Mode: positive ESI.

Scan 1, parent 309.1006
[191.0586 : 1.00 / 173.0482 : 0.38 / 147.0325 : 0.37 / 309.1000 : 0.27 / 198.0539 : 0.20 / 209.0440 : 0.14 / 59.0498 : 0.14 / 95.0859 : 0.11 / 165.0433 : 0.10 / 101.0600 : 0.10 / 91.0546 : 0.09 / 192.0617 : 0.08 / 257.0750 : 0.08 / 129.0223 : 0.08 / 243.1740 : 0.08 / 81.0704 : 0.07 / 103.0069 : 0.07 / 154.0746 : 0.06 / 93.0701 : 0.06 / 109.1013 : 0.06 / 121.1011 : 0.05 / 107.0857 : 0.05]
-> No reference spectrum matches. No formula scored well. Fragments with one fitting formula: 121.1011 C9H13+, 109.1013 C8H13+, 107.0857 C8H11+, 101.0600 C5H9O2+, 95.0859 C7H11+, 93.0701 C7H9+. Elutes at 36.2 min.

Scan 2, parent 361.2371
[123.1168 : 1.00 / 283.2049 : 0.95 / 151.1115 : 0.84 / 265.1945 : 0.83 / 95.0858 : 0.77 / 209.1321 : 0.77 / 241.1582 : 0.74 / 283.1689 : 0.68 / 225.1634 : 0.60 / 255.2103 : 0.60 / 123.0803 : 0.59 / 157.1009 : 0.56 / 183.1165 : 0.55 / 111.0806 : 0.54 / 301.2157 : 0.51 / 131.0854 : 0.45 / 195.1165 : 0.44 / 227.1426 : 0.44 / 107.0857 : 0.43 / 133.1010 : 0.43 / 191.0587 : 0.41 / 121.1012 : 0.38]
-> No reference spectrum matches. No formula scored well. Fragments with one fitting formula: 157.1009 C12H13+, 151.1115 C10H15O+, 133.1010 C10H13+, 131.0854 C10H11+, 123.1168 C9H15+, 123.0803 C8H11O+, 121.1012 C9H13+, 111.0806 C7H11O+, 107.0857 C8H11+, 95.0858 C7H11+. Elutes at 36.2 min.

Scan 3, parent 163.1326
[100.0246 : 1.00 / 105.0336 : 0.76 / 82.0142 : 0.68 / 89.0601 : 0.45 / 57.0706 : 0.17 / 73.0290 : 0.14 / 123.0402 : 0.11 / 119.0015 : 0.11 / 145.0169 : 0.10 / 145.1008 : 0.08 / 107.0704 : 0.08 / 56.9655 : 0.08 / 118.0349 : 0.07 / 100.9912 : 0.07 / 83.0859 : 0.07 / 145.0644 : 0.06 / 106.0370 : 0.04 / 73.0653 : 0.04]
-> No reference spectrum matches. No formula scored well. Fragments with one fitting formula: 107.0704 C4H11O3+, 89.0601 C4H9O2+. Commonly read as 89.0601 (polyethylene glycol unit), though other structures fit. Elutes at 36.2 min.

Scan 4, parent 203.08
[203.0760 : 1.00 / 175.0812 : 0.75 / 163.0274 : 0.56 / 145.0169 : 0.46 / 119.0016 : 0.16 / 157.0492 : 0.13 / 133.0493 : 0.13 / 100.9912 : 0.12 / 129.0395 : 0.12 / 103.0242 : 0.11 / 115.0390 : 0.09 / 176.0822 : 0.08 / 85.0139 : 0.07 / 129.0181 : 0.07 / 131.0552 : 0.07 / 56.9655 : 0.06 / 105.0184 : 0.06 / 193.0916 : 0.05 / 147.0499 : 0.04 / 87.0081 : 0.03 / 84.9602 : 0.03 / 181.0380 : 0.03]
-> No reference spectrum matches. No formula scored well. Fragments with one fitting formula: 157.0492 C7H9O4+, 133.0493 C5H9O4+, 129.0181 C5H5O4+. Elutes at 36.1 min.

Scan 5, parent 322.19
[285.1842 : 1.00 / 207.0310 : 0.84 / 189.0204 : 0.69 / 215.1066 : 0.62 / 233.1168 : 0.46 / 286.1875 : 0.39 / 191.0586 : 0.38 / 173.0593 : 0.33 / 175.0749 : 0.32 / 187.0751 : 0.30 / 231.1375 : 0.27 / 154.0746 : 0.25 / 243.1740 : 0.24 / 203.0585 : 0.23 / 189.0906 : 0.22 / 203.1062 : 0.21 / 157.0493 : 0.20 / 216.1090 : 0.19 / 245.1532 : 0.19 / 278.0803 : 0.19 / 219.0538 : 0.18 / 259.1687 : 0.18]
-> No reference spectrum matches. No formula scored well. Elutes at 36.2 min.

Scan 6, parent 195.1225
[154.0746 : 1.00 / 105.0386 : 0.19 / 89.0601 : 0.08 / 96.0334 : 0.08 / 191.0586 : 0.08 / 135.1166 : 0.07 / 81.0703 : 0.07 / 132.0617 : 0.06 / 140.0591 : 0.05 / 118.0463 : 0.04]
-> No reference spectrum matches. No formula scored well. Fragments with one fitting formula: 89.0601 C4H9O2+. Elutes at 36.2 min.

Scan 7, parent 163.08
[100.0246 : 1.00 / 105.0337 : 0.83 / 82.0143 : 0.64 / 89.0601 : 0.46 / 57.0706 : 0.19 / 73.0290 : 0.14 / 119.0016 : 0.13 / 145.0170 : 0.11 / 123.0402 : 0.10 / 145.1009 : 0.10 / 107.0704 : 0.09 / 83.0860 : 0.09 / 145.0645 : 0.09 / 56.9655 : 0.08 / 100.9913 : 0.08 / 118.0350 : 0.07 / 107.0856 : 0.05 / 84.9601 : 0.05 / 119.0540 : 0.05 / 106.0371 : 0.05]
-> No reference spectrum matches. No formula scored well. Elutes at 36.2 min.

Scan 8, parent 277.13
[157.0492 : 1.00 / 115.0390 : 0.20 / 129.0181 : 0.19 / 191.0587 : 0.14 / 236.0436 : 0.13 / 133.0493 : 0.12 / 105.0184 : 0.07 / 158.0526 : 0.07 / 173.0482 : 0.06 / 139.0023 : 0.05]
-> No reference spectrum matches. No formula scored well. Fragments with one fitting formula: 129.0181 C5H5O4+, 115.0390 C5H7O3+, 105.0184 C3H5O4+. Elutes at 36.2 min.

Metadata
Organism or sample type: Aspergillus wentii
Mass spectrometer: Q Exactive
Study: FAC-MS A terreus
Keywords: FAC-MS
MassIVE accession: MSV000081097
